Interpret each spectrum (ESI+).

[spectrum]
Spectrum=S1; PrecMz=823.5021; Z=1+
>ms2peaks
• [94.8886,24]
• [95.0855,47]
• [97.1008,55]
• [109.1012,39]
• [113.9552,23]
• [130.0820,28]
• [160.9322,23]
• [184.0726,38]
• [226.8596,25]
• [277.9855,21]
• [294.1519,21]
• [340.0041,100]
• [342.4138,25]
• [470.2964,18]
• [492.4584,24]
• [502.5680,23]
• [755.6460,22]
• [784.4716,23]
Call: Fragments with one fitting formula: 109.1012 C8H13+, 97.1008 C7H13+, 95.0855 C7H11+. Eluted at 68.3 min.

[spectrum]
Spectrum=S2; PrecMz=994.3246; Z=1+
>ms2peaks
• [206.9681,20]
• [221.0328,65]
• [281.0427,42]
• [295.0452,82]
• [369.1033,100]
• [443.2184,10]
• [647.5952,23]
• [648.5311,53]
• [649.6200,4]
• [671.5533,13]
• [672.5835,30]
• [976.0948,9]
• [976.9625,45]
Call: Likely siloxane background ion. This scan alone may not settle the call. (p = 0.93). Eluted at 68.4 min.

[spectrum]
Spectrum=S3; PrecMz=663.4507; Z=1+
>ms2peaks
• [551.3729,14]
• [607.4244,100] C39H60O3P+ loss of C3H4O
Call: [M+H]+ of C42H63O4P, probably Tris(2,4-di-tert-butylphenyl)phosphate, CC(C)(C)c1ccc(OP(=O)(Oc2ccc(C(C)(C)C)cc2C(C)(C)C)Oc2ccc(C(C)(C)C)cc2C(C)(C)C)c(C(C)(C)C)c1. This scan alone may not settle the call. (p = 0.74). Eluted at 68.2 min.
Candidates for C42H63O4P [M+H]+, with the chance of each: Tris(2,4-di-tert-butylphenyl)phosphate, CC(C)(C)c1ccc(OP(=O)(Oc2ccc(C(C)(C)C)cc2C(C)(C)C)Oc2ccc(C(C)(C)C)cc2C(C)(C)C)c(C(C)(C)C)c1: 74% | tris(3,5-ditert-butylphenyl) phosphate, CC(C)(C)c1cc(OP(=O)(Oc2cc(C(C)(C)C)cc(C(C)(C)C)c2)Oc2cc(C(C)(C)C)cc(C(C)(C)C)c2)cc(C(C)(C)C)c1: 4% | other: 22%

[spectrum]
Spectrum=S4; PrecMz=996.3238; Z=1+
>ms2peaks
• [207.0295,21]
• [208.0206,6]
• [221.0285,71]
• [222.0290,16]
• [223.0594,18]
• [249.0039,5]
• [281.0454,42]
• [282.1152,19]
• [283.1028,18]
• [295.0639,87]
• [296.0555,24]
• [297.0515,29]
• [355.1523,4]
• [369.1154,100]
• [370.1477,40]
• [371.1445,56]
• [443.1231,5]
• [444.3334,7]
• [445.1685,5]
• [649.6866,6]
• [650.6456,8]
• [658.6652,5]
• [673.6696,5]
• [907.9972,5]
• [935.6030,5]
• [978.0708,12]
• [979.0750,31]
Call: Likely siloxane background ion. This scan alone may not settle the call. (p = 0.93). Eluted at 68.4 min.

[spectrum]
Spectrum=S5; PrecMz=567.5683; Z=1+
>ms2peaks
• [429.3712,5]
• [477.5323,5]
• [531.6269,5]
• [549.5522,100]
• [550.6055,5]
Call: Tentative composition C37H75O3+. This scan alone may not settle the call. Eluted at 68.4 min.

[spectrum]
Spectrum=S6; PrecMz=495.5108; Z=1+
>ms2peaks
• [93.0697,32] C7H9+
• [95.0854,98] C7H11+
• [97.0647,37] C6H9O+
• [97.1010,92] C7H13+
• [101.0595,21] C5H9O2+
• [103.0752,100] C5H11O2+
• [107.0853,48] C8H11+
• [109.1010,70] C8H13+
• [111.0802,31] C7H11O+
• [111.1167,34] C8H15+
• [115.0752,18] C6H11O2+
• [117.0907,41] C6H13O2+
• [121.1009,71] C9H13+
• [123.1167,29] C9H15+
• [125.0958,38] C8H13O+
• [131.1062,16] C7H15O2+
• [135.1165,68] C10H15+
• [137.1322,10] C10H17+
• [139.1114,40] C9H15O+
• [145.1216,12] C8H17O2+
• [149.1322,56] C11H17+
• [153.1271,23] C10H17O+
• [159.1376,13] C9H19O2+
• [163.1478,36] C12H19+
• [167.1426,17] C11H19O+
• [173.1530,12] C10H21O2+
• [177.1635,26] C13H21+
• [181.1581,10] C12H21O+
• [187.1696,10] C11H23O2+
• [191.1787,10] C14H23+
• [201.1844,11] C12H25O2+
• [205.1943,9] C15H25+
• [215.2005,10] C13H27O2+
• [327.0776,60]
• [383.1392,91]
• [439.2023,62]
Call: Tentative composition C33H67O2+. (p = 0.59). Eluted at 68.4 min.

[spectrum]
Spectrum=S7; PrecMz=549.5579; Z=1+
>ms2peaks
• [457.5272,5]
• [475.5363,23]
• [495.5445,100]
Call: Tentative composition C37H73O2+. This scan alone may not settle the call. Some main peaks are unassigned, so the spectrum may be mixed. Eluted at 68.4 min.

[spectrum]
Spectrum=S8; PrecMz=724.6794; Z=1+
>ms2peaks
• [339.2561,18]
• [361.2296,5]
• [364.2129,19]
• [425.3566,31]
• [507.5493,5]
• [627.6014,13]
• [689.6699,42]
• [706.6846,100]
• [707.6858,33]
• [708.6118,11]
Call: Tentative composition C45H90NO5+. Some main peaks are unassigned, so the spectrum may be mixed. Eluted at 68.3 min.

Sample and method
Sample origin: Mus musculus
MS platform: LTQ Orbitrap Velos
Material: brain cortex
Strain: C57BL/6J
Treatment: West Nile virus E218A mutant
Time: 4 days
Extract: MPLEx chloroform/methanol, lipid phase
Method: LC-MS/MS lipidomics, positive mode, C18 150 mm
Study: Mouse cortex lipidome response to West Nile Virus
Keywords: omics, lipidomics, WNV
